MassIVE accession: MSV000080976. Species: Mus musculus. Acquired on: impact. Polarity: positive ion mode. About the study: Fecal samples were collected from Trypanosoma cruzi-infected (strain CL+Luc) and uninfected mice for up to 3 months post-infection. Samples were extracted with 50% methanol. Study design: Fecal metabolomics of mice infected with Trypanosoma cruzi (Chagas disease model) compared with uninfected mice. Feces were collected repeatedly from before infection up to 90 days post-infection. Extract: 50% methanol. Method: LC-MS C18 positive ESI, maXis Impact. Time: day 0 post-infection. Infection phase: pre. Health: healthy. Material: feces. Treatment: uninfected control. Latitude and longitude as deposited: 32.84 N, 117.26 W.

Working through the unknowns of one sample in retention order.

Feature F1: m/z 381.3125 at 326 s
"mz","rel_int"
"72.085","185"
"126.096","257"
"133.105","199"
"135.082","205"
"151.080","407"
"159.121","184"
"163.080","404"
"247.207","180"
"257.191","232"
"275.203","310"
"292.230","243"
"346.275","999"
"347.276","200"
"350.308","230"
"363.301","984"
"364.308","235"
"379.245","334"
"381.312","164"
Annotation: Tentative composition C22H41N2O3+. A better scan would help confirm this. Some main peaks are unassigned, so the spectrum may be mixed.

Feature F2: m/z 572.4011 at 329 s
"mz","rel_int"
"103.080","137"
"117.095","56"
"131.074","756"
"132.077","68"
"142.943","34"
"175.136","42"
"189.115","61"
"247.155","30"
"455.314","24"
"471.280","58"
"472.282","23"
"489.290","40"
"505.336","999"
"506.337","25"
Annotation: Composition C27H58NO11+; not identified further. A better scan would help confirm this.

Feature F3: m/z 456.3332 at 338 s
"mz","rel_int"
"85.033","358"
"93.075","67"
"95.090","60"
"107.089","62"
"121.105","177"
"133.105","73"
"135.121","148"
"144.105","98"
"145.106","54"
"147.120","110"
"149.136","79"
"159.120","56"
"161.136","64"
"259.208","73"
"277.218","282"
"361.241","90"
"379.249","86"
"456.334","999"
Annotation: Tentative composition C25H46NO6+. A better scan would help confirm this.

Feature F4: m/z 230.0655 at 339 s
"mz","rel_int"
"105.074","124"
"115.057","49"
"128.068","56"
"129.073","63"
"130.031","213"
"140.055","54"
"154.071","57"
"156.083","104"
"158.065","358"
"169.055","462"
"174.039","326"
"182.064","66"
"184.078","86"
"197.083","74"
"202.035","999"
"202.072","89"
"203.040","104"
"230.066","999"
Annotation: Neutral losses: C2H4 to 202.035. Formula: undetermined. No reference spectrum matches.

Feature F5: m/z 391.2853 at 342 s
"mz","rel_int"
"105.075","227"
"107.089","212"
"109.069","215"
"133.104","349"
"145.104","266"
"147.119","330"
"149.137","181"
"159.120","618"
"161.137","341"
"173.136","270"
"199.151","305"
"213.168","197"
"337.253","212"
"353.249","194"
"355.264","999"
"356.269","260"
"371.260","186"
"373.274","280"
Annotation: Composition C24H39O4+; not identified further. A better scan would help confirm this. Some main peaks are unassigned, so the spectrum may be mixed.

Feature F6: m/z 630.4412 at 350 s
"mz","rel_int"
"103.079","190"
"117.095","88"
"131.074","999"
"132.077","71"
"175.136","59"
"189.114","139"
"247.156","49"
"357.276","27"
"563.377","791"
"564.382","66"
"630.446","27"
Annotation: Composition C30H64NO12+; not identified further. A better scan would help confirm this. (p = 0.92).
Assigned peaks: m/z 630.446 precursor | m/z 247.156 C12H23O5+ | m/z 189.114 C9H17O4+

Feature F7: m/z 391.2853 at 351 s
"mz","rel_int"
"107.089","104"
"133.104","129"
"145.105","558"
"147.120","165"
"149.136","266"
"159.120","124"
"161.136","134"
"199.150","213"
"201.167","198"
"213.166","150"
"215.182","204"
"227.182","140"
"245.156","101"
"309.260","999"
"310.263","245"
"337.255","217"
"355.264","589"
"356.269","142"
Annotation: Composition C24H39O4+; not identified further. A better scan would help confirm this.

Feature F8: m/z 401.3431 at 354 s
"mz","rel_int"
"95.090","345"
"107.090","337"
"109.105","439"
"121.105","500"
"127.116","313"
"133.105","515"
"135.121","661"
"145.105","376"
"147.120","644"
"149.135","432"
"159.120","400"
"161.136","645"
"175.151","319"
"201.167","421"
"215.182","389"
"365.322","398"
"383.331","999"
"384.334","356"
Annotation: Composition C27H45O2+; not identified further. Some main peaks are unassigned, so the spectrum may be mixed.

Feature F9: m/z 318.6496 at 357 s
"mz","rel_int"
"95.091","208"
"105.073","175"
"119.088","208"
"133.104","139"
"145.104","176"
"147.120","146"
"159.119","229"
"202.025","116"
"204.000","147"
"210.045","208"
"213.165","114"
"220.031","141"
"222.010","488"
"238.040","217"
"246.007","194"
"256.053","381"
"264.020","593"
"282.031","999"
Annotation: Formula: undetermined. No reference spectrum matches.

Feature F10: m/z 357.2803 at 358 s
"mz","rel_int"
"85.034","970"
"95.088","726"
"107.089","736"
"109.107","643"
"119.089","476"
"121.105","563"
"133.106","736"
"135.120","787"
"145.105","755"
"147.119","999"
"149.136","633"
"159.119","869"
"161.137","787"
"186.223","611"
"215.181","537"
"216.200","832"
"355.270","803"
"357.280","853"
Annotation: Composition C24H37O2+; not identified further. Some main peaks are unassigned, so the spectrum may be mixed.

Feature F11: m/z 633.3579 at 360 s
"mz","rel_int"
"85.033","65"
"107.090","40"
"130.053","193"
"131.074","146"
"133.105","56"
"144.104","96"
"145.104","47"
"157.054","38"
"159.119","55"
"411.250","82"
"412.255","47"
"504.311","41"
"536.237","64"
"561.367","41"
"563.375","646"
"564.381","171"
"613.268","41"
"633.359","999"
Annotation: Formula: undetermined. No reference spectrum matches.

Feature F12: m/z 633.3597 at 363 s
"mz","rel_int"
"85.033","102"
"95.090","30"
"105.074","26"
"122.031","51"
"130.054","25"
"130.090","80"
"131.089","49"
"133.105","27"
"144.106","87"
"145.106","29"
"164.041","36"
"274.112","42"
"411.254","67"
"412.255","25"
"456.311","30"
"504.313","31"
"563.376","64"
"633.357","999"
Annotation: Formula: undetermined. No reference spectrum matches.

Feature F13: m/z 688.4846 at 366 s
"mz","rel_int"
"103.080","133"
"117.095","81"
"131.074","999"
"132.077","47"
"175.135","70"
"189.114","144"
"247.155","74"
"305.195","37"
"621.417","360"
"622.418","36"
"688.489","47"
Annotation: Composition C33H70NO13+; not identified further. A better scan would help confirm this. (p = 0.97).
Assigned peaks: m/z 688.489 precursor | m/z 189.114 C9H17O4+

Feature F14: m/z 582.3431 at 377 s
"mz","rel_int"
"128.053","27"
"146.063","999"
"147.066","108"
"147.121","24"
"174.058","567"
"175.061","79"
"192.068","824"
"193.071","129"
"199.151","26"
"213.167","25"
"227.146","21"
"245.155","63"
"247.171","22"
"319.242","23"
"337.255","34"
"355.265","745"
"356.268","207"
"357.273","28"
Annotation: Composition C34H48NO7+; not identified further. A better scan would help confirm this.

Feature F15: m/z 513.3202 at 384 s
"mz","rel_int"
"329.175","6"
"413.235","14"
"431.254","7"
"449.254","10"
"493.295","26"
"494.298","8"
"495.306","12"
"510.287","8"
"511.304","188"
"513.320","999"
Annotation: Formula candidates: C26H45N2O8+ (69% of fragment height). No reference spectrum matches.

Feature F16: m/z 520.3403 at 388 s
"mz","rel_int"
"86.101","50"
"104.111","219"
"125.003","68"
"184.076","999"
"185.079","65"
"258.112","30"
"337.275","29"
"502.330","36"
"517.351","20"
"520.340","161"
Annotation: Tentatively the lipid LPC 18:2 (C26H50NO7P, [M+H]+). A better scan would help confirm this. (p = 0.51).
Assigned peaks: m/z 520.340 precursor | m/z 184.076 C5H15NO4P+

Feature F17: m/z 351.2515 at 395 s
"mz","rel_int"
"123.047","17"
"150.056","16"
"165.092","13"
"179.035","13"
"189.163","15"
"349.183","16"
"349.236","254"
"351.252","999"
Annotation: Composition C19H36NaO4+; not identified further. This ion alone may not settle the call.

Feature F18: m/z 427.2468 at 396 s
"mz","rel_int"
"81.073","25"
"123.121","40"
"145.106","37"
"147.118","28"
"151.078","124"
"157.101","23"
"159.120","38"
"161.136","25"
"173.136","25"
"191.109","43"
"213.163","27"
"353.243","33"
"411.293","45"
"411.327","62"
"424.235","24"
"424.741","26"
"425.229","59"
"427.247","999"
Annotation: Formula: undetermined. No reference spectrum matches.

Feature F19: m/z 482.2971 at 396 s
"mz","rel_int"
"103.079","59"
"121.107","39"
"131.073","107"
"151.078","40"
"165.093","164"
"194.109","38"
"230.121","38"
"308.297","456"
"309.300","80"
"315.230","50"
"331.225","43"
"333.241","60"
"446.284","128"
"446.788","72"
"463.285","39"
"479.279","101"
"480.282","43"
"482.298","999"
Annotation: Formula: undetermined. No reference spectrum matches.

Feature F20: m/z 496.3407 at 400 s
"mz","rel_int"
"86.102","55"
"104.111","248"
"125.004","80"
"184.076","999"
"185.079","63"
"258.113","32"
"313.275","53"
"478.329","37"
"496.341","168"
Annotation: Composition C24H51NO7P+; not identified further. A better scan would help confirm this. (p = 0.97).
Assigned peaks: m/z 496.341 precursor | m/z 184.076 C5H15NO4P+

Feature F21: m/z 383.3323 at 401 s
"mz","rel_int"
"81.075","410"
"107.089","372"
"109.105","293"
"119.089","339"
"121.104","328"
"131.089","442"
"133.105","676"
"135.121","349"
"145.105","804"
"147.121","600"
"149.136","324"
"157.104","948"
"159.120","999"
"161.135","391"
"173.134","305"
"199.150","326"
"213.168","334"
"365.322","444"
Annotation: Composition C27H43O+; not identified further. Some main peaks are unassigned, so the spectrum may be mixed.

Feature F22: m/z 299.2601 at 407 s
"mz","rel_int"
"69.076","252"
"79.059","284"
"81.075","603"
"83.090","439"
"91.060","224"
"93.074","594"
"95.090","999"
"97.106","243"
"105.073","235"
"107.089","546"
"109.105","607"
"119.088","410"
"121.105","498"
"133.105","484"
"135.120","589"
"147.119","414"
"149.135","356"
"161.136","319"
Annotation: Composition C18H35O3+; not identified further. A better scan would help confirm this. Some main peaks are unassigned, so the spectrum may be mixed.

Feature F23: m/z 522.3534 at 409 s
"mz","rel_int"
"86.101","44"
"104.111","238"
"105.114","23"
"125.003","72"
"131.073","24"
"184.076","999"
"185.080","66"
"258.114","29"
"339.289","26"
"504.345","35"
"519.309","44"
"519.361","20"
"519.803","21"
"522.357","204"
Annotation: Tentative composition C26H53NO7P+. A better scan would help confirm this.

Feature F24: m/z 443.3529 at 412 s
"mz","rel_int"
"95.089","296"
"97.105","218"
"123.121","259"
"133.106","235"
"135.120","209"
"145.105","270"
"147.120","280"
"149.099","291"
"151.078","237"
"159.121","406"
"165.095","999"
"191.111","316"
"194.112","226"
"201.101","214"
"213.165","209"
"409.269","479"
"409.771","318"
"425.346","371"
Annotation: Composition C29H47O3+; not identified further. Some main peaks are unassigned, so the spectrum may be mixed.

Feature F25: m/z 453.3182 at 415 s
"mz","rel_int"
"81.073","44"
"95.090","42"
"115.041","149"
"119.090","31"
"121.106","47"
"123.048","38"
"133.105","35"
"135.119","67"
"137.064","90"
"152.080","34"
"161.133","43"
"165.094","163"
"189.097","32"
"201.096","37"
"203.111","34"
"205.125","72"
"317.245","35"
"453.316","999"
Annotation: Formula: undetermined. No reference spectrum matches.
